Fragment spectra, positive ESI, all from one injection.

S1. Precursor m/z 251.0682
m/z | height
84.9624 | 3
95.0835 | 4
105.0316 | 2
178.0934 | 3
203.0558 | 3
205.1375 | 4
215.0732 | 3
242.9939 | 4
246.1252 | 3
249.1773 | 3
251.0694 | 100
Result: Tentative composition C14H12NaO3+. Possibly formed in the source. RT 5.9 min.

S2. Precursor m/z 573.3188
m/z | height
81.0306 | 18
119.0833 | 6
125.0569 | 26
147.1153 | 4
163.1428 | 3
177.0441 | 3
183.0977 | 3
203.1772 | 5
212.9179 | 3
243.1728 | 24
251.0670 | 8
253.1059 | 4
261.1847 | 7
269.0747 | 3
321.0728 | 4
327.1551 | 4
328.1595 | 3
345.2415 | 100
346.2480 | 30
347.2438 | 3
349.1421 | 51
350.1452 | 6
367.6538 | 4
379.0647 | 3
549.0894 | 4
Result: Fragment formulas: 321.0728 C17H14NaO5+, 261.1847 C17H25O2+, 251.0670 C14H12NaO3+, 243.1728 C15H24NaO+, 125.0569 C5H10NaO2+, 81.0306 C3H6NaO+. Tentative composition C34H46NaO6+. RT 5.9 min.

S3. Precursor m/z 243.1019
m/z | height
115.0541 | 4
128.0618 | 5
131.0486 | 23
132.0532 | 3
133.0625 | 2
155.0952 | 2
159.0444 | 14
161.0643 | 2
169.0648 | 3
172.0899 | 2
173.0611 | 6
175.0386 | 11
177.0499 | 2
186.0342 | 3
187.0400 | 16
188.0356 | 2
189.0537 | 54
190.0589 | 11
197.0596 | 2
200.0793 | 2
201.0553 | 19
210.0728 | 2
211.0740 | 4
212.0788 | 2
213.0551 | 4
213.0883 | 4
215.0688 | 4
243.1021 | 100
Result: Precursor loses C3H6 to 201.0553, C4H8 to 187.0400, C5H8 to 175.0386. Peaks explained: 201.0553 C12H9O3+, 187.0400 C11H7O3+, 131.0486 C9H7O+. Ion formula C15H15O3+; adduct and structure open. Class: Coumarins and derivatives. RT 5.8 min.

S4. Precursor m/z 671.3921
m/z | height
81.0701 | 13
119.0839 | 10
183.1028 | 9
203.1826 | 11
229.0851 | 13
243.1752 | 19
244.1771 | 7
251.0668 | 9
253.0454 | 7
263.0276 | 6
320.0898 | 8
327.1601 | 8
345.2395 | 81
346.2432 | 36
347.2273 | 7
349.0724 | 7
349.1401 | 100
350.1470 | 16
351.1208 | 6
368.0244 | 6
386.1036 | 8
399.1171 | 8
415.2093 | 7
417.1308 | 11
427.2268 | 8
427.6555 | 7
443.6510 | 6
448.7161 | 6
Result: Main product ions: 350.1470 C15H20N5O5+, 349.1401 C18H17N6O2+, 243.1752 C17H23O+, 81.0701 C6H9+. Tentative composition C38H51N6O5+. RT 5.9 min.

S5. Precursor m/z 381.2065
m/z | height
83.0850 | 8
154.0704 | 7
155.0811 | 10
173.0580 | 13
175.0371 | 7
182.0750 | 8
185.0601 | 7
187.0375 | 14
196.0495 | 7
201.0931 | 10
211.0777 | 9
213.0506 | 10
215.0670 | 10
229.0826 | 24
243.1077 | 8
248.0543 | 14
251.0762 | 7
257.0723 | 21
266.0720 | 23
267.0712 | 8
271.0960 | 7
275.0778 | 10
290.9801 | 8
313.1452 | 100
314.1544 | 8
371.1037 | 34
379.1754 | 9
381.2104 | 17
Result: Precursor loses C5H8 to 313.1452. Tentative composition C24H29O4+. This scan alone may not settle the call. RT 5.9 min.

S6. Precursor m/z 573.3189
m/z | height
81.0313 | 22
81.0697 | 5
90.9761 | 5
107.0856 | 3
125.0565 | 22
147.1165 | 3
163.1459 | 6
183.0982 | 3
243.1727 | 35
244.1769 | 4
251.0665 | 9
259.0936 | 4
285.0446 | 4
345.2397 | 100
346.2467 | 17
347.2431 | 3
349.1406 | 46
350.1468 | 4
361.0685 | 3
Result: Fragment formulas: 349.1406 C20H22NaO4+, 345.2397 C20H34NaO3+. Tentative composition C34H46NaO6+. RT 5.9 min.

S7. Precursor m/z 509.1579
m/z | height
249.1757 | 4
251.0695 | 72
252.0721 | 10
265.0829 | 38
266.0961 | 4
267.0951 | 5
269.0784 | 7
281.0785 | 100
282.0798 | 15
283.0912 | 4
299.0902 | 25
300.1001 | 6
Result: Likely formula C29H26O7 ([M+Na]+, ion C29H26NaO7+). This scan alone may not settle the call. RT 5.9 min.

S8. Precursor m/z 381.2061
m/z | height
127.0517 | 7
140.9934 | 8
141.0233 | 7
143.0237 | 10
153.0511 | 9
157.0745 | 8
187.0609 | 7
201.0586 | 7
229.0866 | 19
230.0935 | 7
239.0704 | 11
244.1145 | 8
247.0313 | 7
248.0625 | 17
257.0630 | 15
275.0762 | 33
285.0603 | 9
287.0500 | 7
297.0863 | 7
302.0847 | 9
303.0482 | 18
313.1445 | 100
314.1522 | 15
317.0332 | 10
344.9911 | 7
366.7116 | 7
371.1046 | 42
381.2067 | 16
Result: Precursor loses C5H8 to 313.1445. Peaks explained: 313.1445 C19H21O4+, 239.0704 C15H11O3+, 229.0866 C14H13O3+. Tentative composition C24H29O4+. RT 5.9 min.

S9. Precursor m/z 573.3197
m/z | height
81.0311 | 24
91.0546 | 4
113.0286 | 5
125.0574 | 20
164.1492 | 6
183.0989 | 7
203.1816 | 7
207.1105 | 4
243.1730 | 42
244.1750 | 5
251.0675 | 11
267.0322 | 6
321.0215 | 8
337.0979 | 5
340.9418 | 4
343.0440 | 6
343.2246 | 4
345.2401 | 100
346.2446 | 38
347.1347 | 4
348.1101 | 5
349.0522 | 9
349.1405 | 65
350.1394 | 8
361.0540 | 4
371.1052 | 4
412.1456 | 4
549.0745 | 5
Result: Assigned ions: 349.1405 C20H22NaO4+, 345.2401 C20H34NaO3+. Tentative composition C34H46NaO6+. RT 5.9 min.

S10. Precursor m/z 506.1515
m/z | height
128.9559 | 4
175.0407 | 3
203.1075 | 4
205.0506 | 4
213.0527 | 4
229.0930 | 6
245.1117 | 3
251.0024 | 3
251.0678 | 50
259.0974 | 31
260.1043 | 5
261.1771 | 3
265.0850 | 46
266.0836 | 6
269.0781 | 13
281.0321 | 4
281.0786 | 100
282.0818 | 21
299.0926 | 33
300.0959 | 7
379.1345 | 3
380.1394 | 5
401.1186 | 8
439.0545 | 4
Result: Formula: undetermined. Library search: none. RT 5.9 min.

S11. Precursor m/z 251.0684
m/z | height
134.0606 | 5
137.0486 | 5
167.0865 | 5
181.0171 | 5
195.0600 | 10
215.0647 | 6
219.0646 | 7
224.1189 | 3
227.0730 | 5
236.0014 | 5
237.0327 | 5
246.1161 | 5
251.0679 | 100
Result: Ion formula C14H12NaO3+; adduct and structure open. This ion alone may not settle the call. RT 5.8 min.

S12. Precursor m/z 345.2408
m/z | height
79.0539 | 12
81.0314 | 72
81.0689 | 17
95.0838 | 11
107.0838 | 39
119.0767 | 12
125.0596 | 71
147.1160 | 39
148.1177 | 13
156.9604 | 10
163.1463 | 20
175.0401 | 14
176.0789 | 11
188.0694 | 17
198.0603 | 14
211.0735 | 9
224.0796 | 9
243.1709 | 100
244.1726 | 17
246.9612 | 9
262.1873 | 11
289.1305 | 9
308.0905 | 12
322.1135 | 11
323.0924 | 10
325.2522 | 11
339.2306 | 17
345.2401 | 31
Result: Fragment formulas: 243.1709 C15H24NaO+, 147.1160 C11H15+, 125.0596 C7H9O2+, 81.0314 C3H6NaO+, 79.0539 C6H7+. Tentative composition C20H34NaO3+. RT 5.9 min.

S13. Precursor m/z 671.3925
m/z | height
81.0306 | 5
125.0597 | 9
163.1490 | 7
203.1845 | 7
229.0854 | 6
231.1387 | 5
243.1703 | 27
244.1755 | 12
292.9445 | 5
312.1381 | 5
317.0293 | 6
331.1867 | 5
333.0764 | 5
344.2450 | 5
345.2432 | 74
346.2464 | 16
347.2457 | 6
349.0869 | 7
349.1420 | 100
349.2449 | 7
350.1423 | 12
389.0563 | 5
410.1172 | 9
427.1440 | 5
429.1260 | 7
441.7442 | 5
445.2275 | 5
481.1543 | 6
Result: Tentatively COc1ccc(C23CCC(CN(C(=O)C4CCC(OC(=O)N5CC(O)C5)CC4)c4nccc(-c5cnn(C(C)C)c5)n4)(CC2)CC3)cc1C or a related isomer (C38H50N6O5, [M+H]+). This scan alone may not settle the call. RT 5.9 min.

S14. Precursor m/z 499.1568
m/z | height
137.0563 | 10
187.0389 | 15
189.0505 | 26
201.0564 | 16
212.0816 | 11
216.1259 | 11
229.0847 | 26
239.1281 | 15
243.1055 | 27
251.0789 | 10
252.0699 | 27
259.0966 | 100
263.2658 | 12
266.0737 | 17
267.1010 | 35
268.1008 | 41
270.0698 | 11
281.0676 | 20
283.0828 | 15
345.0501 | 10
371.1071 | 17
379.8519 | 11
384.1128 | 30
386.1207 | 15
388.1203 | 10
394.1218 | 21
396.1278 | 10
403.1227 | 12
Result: Ranked ion formulas (unconfirmed): C22H31N2O7S2+ (score 0.10, explains 96%). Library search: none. RT 5.8 min.

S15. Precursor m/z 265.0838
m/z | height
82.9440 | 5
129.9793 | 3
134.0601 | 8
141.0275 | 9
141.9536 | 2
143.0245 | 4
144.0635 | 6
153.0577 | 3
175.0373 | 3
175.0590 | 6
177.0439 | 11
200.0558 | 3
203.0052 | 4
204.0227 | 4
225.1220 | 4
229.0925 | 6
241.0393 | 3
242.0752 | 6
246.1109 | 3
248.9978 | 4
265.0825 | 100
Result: Ion formula C15H14NaO3+; adduct and structure open. This ion alone may not settle the call. RT 5.9 min.

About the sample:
Species: Citrus sinensis
MS platform: maXis 4G
Preparation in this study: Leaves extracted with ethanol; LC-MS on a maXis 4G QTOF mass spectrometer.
Material: leaf
Method: maXis 4G LC-MS
Extract: ethanol
Data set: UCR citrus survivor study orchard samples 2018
